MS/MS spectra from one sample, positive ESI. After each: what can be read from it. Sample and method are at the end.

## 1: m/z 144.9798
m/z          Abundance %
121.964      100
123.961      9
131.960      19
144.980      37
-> Reads as inorganic or metal-containing ion. (p = 0.80). RT 752 s.

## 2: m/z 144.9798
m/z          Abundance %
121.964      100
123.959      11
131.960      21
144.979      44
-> Reads as inorganic or metal-containing ion. This scan alone may not settle the call. (p = 0.60). RT 753 s.

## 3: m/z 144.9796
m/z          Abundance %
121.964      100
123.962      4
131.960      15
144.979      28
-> Reads as inorganic or metal-containing ion. This scan alone may not settle the call. (p = 0.61). RT 753 s.

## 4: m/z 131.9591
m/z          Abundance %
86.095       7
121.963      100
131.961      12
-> Reads as inorganic or metal-containing ion. This scan alone may not settle the call. (p = 0.60). RT 754 s.

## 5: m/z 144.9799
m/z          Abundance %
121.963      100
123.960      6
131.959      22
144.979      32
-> Reads as inorganic or metal-containing ion. This scan alone may not settle the call. (p = 0.58). RT 755 s.

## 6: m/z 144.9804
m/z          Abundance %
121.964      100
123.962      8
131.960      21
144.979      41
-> Reads as inorganic or metal-containing ion. (p = 0.80). RT 760 s.

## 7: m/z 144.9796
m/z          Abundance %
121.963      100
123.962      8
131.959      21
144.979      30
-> Reads as inorganic or metal-containing ion. This scan alone may not settle the call. (p = 0.67). RT 761 s.

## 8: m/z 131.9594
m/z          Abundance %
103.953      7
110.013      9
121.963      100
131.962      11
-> Reads as inorganic or metal-containing ion. This scan alone may not settle the call. (p = 0.70). RT 762 s.

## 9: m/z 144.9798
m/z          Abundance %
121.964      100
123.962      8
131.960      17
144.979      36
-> Reads as inorganic or metal-containing ion. This scan alone may not settle the call. (p = 0.66). RT 762 s.

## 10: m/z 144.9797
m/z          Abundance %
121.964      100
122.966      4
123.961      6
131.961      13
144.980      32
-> Reads as inorganic or metal-containing ion. This scan alone may not settle the call. (p = 0.65). RT 763 s.

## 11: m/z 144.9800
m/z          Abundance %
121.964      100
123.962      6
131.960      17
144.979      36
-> Reads as inorganic or metal-containing ion. This scan alone may not settle the call. (p = 0.75). RT 766 s.

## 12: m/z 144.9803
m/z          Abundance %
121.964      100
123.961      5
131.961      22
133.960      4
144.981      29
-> Reads as inorganic or metal-containing ion. This scan alone may not settle the call. (p = 0.72). RT 768 s.

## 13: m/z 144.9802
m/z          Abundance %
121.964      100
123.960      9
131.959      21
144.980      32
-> Reads as inorganic or metal-containing ion. This scan alone may not settle the call. (p = 0.76). RT 768 s.

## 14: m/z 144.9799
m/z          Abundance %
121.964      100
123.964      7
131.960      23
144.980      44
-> Reads as inorganic or metal-containing ion. (p = 0.80). RT 769 s.

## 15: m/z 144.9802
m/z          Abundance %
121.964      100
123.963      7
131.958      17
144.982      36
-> Reads as inorganic or metal-containing ion. This scan alone may not settle the call. (p = 0.76). RT 770 s.

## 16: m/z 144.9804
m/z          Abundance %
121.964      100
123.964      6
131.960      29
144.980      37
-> Reads as inorganic or metal-containing ion. (p = 0.80). RT 771 s.

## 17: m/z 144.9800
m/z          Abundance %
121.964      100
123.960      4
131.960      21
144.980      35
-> Reads as inorganic or metal-containing ion. This scan alone may not settle the call. (p = 0.76). RT 771 s.

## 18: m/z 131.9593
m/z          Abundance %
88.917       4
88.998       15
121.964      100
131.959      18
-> Reads as inorganic or metal-containing ion. This scan alone may not settle the call. (p = 0.59). RT 772 s.

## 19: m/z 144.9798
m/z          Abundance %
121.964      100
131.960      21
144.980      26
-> Reads as inorganic or metal-containing ion. This scan alone may not settle the call. (p = 0.56). RT 773 s.

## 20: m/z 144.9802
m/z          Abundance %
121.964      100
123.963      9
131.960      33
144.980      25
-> Reads as inorganic or metal-containing ion. This scan alone may not settle the call. (p = 0.70). RT 775 s.

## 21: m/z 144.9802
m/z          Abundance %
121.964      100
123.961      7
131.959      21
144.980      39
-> Reads as inorganic or metal-containing ion. This scan alone may not settle the call. (p = 0.74). RT 777 s.

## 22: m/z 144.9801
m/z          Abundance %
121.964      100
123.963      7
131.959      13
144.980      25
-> Reads as inorganic or metal-containing ion. This scan alone may not settle the call. (p = 0.77). RT 777 s.

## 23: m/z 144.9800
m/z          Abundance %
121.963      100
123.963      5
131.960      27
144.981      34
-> Reads as inorganic or metal-containing ion. (p = 0.80). RT 778 s.

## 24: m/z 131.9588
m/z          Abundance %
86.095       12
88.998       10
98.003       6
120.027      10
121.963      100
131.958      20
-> Reads as inorganic or metal-containing ion. This scan alone may not settle the call. (p = 0.53). RT 780 s.

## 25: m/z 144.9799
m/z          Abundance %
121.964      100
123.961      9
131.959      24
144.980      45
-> Reads as inorganic or metal-containing ion. (p = 0.80). RT 780 s.

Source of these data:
Organism or sample type: Citrus sinensis
Acquired on: maXis 4G
Study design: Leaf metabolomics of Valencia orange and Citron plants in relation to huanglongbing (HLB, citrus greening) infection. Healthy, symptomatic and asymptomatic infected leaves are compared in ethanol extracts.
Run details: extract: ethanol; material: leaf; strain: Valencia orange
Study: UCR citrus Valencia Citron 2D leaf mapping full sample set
